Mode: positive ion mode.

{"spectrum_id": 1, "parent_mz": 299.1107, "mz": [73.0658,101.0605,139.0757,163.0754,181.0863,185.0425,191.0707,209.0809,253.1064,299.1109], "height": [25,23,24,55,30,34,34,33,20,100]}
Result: Losses from the precursor: CH2O2 to 253.1064. Fragments with one fitting formula: 101.0605 C5H9O2+. Formula: undetermined. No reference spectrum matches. Elutes at 5.6 min.

{"spectrum_id": 2, "parent_mz": 421.1864, "mz": [115.0758,143.0706,158.0602,217.0974,332.1833,339.1594,357.1699,358.1729,375.1802,403.1755], "height": [21,36,38,25,16,21,100,24,41,22], "ann": ["C6H11O2+","","","","","C21H23O4+ loss of CH6O4","C21H25O5+ loss of CH2O2 + H2O","","C21H27O6+ loss of CH2O2","C22H27O7+ loss of H2O"]}
Result: Ion formula probably C22H29O8+. The call may need more than this one scan. Elutes at 5.6 min.

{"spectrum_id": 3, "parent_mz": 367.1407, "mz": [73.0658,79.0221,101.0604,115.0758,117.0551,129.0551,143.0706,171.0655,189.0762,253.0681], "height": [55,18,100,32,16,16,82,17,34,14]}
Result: Fragments with one fitting formula: 129.0551 C6H9O3+, 117.0551 C5H9O3+, 115.0758 C6H11O2+, 101.0604 C5H9O2+. Formula: undetermined. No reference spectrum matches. Elutes at 5.6 min.

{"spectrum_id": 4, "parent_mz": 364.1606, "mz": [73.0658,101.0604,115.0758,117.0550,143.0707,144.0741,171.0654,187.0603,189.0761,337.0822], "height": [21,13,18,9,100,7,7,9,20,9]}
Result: Fragments with one fitting formula: 117.0550 C5H9O3+, 115.0758 C6H11O2+, 101.0604 C5H9O2+. Tentative formulas, best first: C15H26NO9+ (score 0.35, explains 73%). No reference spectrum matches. Elutes at 5.6 min.

{"spectrum_id": 5, "parent_mz": 315.1594, "mz": [73.0658,111.0445,143.0706,171.0653,171.1168,241.1586,269.1536,270.1569,275.1003,297.1489], "height": [18,19,23,19,22,22,100,24,40,20], "ann": ["C4H9O+","C6H7O2+","","C8H11O4+ loss of C11H12","C13H15+ loss of C6H8O4","C17H21O+ loss of C2H2O3","C18H21O2+ loss of CH2O2","","","C19H21O3+ loss of H2O"]}
Result: Likely formula C19H22O4 ([M+H]+, ion C19H23O4+). Elutes at 5.6 min.

{"spectrum_id": 6, "parent_mz": 379.1758, "mz": [73.0658,101.0605,115.0758,143.0707,269.1537,271.1691,287.1644,297.1489,315.1593,316.1629], "height": [20,22,16,58,62,18,59,15,100,22], "ann": ["C4H9O+","C5H9O2+","C6H11O2+","","C18H21O2+ loss of C2H6O5","C18H23O2+ loss of C2H4O5","C18H23O3+ loss of C2H4O4","C19H21O3+ loss of CH6O4","C19H23O4+ loss of CH2O2 + H2O",""]}
Result: Likely formula C20H26O7 ([M+H]+, ion C20H27O7+). Elutes at 5.6 min.

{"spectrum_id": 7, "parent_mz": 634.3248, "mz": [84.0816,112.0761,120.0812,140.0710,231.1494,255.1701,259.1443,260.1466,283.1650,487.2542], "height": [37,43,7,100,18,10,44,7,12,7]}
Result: Fragments with one fitting formula: 140.0710 C7H10NO2+, 120.0812 C8H10N+, 112.0761 C6H10NO+, 84.0816 C5H10N+. Formula: undetermined. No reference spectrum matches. Elutes at 5.6 min.

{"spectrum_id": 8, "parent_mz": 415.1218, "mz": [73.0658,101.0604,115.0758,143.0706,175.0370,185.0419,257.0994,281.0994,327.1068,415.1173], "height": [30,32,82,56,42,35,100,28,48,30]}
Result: Fragments with one fitting formula: 115.0758 C6H11O2+, 101.0604 C5H9O2+, 73.0658 C4H9O+. Formula: undetermined. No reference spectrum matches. Elutes at 5.6 min.

{"spectrum_id": 9, "parent_mz": 215.0918, "mz": [57.0346,71.0502,73.0658,101.0605,111.0445,115.0758,129.0551,131.0343,145.0498,173.0811], "height": [13,17,35,100,41,96,65,24,37,17], "ann": ["C3H5O+ loss of C7H10O4","C4H7O+ loss of C6H8O4","C4H9O+ loss of C6H6O4","C5H9O2+ loss of C5H6O3","C6H7O2+ loss of C4H8O3","C6H11O2+ loss of C4H4O3","C6H9O3+ loss of C4H6O2","C5H7O4+ loss of C5H8O","C6H9O4+ loss of C4H6O","C8H13O4+ loss of C2H2O"]}
Result: Ion formula probably C10H15O5+. Elutes at 5.6 min.

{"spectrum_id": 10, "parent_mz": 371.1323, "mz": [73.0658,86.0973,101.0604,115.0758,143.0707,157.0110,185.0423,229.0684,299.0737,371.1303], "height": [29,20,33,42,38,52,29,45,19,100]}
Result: Fragments with one fitting formula: 115.0758 C6H11O2+, 101.0604 C5H9O2+, 86.0973 C5H12N+. Formula: undetermined. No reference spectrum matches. Elutes at 5.6 min.

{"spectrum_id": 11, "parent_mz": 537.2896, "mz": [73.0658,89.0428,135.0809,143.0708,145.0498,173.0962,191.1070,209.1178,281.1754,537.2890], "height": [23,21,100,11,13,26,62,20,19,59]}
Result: Fragments with one fitting formula: 135.0809 C9H11O+. Formula: undetermined. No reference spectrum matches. Elutes at 5.6 min.

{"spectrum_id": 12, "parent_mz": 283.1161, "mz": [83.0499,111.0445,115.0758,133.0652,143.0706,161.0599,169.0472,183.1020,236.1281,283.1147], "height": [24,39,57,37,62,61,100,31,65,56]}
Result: Fragments with one fitting formula: 115.0758 C6H11O2+, 111.0445 C6H7O2+, 83.0499 C5H7O+. Formula: undetermined. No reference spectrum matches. Elutes at 5.6 min.

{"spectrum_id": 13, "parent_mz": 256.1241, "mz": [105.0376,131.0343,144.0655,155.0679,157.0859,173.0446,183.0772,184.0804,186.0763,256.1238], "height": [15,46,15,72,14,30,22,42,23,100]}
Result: Formula: undetermined. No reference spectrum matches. Elutes at 5.6 min.

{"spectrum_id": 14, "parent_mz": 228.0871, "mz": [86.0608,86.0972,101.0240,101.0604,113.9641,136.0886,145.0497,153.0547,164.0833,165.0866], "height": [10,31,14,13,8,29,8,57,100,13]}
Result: Ion formula probably C10H14NO5+. This ion alone may not settle the call. Elutes at 5.6 min.

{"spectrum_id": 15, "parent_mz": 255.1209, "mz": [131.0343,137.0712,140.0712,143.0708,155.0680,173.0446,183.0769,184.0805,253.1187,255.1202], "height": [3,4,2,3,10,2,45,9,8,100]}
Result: Fragments with one fitting formula: 137.0712 C7H9N2O+. Formula: undetermined. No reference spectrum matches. Elutes at 5.6 min.

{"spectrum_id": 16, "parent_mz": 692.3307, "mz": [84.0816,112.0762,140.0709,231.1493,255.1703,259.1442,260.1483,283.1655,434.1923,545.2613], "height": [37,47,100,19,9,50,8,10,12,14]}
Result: Fragments with one fitting formula: 140.0709 C7H10NO2+, 112.0762 C6H10NO+, 84.0816 C5H10N+. Formula: undetermined. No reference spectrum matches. Elutes at 5.6 min.

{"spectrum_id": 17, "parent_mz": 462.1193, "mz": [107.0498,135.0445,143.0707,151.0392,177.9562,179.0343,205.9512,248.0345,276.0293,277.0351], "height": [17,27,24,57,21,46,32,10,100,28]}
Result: Fragments with one fitting formula: 107.0498 C7H7O+. Tentative formulas, best first: C17H24N3O10S+ (score 0.13, explains 97%). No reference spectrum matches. Elutes at 5.6 min.

{"spectrum_id": 18, "parent_mz": 308.2226, "mz": [73.0658,101.0604,115.0758,129.0551,143.0706,173.0447,185.0811,208.9972,290.2117,308.2222], "height": [7,6,5,7,20,8,7,4,7,100], "ann": ["C4H9O+","C5H9O2+","C6H11O2+ loss of C12H19NO","C6H9O3+ loss of C12H21N","","","","","C18H28NO2+ loss of H2O","C18H30NO3+ (precursor)"]}
Result: Ion formula probably C18H30NO3+. A better scan would help confirm this. Elutes at 5.6 min.

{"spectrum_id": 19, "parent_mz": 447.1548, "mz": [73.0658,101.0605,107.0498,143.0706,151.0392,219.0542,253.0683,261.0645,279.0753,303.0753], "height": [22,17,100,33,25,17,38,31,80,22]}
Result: Fragments with one fitting formula: 107.0498 C7H7O+, 101.0605 C5H9O2+. Formula: undetermined. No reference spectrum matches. Elutes at 5.7 min.

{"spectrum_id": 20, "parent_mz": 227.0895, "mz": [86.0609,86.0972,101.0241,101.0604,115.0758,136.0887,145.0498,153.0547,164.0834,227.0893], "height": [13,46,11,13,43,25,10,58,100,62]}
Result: Fragments with one fitting formula: 115.0758 C6H11O2+, 101.0604 C5H9O2+, 101.0241 C4H5O3+, 86.0609 C4H8NO+. Formula: undetermined. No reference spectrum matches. Elutes at 5.7 min.

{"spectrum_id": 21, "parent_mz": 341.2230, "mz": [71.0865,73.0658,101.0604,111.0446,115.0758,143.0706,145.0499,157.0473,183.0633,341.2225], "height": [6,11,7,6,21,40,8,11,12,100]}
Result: Fragments with one fitting formula: 115.0758 C6H11O2+, 111.0446 C6H7O2+, 101.0604 C5H9O2+. Formula: undetermined. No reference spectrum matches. Elutes at 5.7 min.

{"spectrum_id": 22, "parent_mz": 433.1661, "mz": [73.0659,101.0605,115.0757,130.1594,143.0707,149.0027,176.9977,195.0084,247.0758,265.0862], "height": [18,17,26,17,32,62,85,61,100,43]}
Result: Fragments with one fitting formula: 130.1594 C8H20N+, 115.0757 C6H11O2+, 101.0605 C5H9O2+. Formula: undetermined. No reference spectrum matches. Elutes at 5.7 min.

{"spectrum_id": 23, "parent_mz": 468.2602, "mz": [115.0758,135.0808,143.0707,173.0961,209.1176,210.1208,271.0788,283.1542], "height": [5,27,8,7,100,13,4,17], "ann": ["C6H11O2+","C9H11O+","","C12H13O+","C12H17O3+","","","C15H23O5+ loss of C9H15NO3"]}
Result: [M+NH4]+ of C24H34O8, probably CC(C)(c1ccc(OCC(O)CO)cc1)c1ccc(OCC(O)COCC(O)CO)cc1. Class: Benzene and substituted derivatives. Elutes at 5.7 min.
Possible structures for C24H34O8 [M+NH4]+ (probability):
CC(C)(c1ccc(OCC(O)CO)cc1)c1ccc(OCC(O)COCC(O)CO)cc1 (0.72)
none of these (0.28)

{"spectrum_id": 24, "parent_mz": 451.2337, "mz": [115.0757,135.0809,136.0843,143.0706,173.0963,183.0632,209.1175,210.1209,249.0708,283.1544], "height": [8,56,6,14,8,14,100,13,8,10], "ann": ["C6H11O2+","C9H11O+","","","C12H13O+","","C12H17O3+","","","C15H23O5+ loss of C9H12O3"]}
Result: [M+H]+ of C24H34O8, probably CC(C)(c1ccc(OCC(O)CO)cc1)c1ccc(OCC(O)COCC(O)CO)cc1. Class: Benzene and substituted derivatives. Elutes at 5.7 min.
Possible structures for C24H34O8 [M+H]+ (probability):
CC(C)(c1ccc(OCC(O)CO)cc1)c1ccc(OCC(O)COCC(O)CO)cc1 (0.76)
none of these (0.24)

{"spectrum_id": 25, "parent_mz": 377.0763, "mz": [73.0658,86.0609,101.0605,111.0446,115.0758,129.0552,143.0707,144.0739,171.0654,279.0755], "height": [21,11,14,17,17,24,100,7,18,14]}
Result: Fragments with one fitting formula: 129.0552 C6H9O3+, 115.0758 C6H11O2+, 111.0446 C6H7O2+, 101.0605 C5H9O2+, 86.0609 C4H8NO+. Tentative formulas, best first: C20H13N2O6+ (score 0.27, explains 74%). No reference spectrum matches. Elutes at 5.7 min.

{"spectrum_id": 26, "parent_mz": 574.2886, "mz": [70.0662,86.0973,120.0813,199.1081,227.1028,296.1239,314.1347,433.2085,443.1922,546.2938], "height": [100,21,21,27,71,32,63,36,22,39], "ann": ["C4H8N+","C5H12N+","C8H10N+","C9H15N2O3+","C10H15N2O4+","C13H18N3O5+","C13H20N3O6+","C21H29N4O6+ loss of C7H11NO2","C22H27N4O6+ loss of C6H13NO2","C27H40N5O7+ loss of CO"]}
Result: Likely formula C28H39N5O8 ([M+H]+, ion C28H40N5O8+). Elutes at 5.7 min.
Possible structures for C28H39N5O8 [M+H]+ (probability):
CCC(C)C1NC(=O)C(Cc2ccccc2)NC(=O)C(CO)NC(=O)C(CCC(=O)O)NC(=O)C2CCCN2C1=O (in silico) (0.14)
none of these (0.86)

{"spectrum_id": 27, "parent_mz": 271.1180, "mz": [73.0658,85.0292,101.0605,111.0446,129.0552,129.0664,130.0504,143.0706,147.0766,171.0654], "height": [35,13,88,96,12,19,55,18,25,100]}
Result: Fragments with one fitting formula: 147.0766 C5H11N2O3+, 129.0664 C5H9N2O2+, 129.0552 C6H9O3+, 111.0446 C6H7O2+, 101.0605 C5H9O2+, 85.0292 C4H5O2+. Tentative formulas, best first: C13H19O6+ (score 0.31, explains 57%). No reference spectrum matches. Elutes at 5.7 min.

{"spectrum_id": 28, "parent_mz": 388.1668, "mz": [73.0658,101.0604,115.0758,143.0707,151.0392,227.0525,257.1073,258.1110,281.1062,299.1179], "height": [14,11,13,14,15,15,100,19,22,21], "ann": ["C4H9O+","C5H9O2+","C6H11O2+","","C8H7O3+","","C18H13N2+ loss of C2H10FNO4","","","C20H15N2O+ loss of H8FNO3"]}
Result: Ion formula probably C20H23FN3O4+. Elutes at 5.7 min.

{"spectrum_id": 29, "parent_mz": 507.2429, "mz": [89.0428,117.0551,118.0585,135.0809,173.0964,191.1070,251.1277,507.2415], "height": [16,100,5,11,8,15,4,23], "ann": ["C4H9S+","C5H9O3+","","C9H11O+","C12H13O+","C12H15O2+","C14H19O4+","C27H39O7S+ (precursor)"]}
Result: Ion formula probably C27H39O7S+. Elutes at 5.7 min.
Possible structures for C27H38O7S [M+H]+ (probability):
CSCCCOCC(O)COc1ccc(C(C)(C)c2ccc(OCC(O)COC(C)=O)cc2)cc1 (in silico) (0.15)
none of these (0.85)

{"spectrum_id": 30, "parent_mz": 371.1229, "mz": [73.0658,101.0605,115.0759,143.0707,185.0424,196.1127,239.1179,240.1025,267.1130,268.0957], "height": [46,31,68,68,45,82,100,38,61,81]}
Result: Fragments with one fitting formula: 115.0759 C6H11O2+, 101.0605 C5H9O2+. Tentative formulas, best first: C19H19N2O6+ (score 0.40, explains 81%). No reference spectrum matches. Elutes at 5.7 min.

{"spectrum_id": 31, "parent_mz": 343.0819, "mz": [73.0658,115.0758,143.0706,283.0601,297.0759,298.0789,325.0708,326.0742,341.2225,343.0811], "height": [10,10,43,12,45,10,100,23,10,43], "ann": ["","","","C16H11O5+ loss of C2H4O2","C17H13O5+ loss of CH2O2","","C18H13O6+ loss of H2O","","","C18H15O7+ (precursor)"]}
Result: Ion formula probably C18H15O7+. A better scan would help confirm this. Elutes at 5.7 min.

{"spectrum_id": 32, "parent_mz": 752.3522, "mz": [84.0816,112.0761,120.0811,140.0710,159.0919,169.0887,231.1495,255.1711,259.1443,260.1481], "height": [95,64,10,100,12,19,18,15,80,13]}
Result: Fragments with one fitting formula: 159.0919 C10H11N2+, 140.0710 C7H10NO2+, 120.0811 C8H10N+, 112.0761 C6H10NO+, 84.0816 C5H10N+. Formula: undetermined. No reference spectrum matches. Elutes at 5.7 min.

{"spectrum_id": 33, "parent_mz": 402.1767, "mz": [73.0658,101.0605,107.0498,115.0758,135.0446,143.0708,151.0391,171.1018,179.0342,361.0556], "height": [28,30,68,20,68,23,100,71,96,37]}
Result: Fragments with one fitting formula: 115.0758 C6H11O2+, 107.0498 C7H7O+, 101.0605 C5H9O2+. Tentative formulas, best first: C18H28NO9+ (score 0.17, explains 68%). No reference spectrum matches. Elutes at 5.7 min.

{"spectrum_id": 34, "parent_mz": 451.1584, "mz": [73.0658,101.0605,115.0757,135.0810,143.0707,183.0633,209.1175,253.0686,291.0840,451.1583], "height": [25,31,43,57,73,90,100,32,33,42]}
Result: Fragments with one fitting formula: 135.0810 C9H11O+, 115.0757 C6H11O2+, 101.0605 C5H9O2+. Formula: undetermined. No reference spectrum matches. Elutes at 5.7 min.

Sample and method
Source: Fusarium fujikuroi
Acquired on: Q Exactive
Sample metadata: material: culture extract; treatment: conditioned medium of R. solanacearum GMI1000 (ralsolamycin producer); medium: high-nitrogen ICI medium (60 mM NH4NO3)
Title: Fusarium
Keywords: Co-Culture 10% ICI 100% ICI
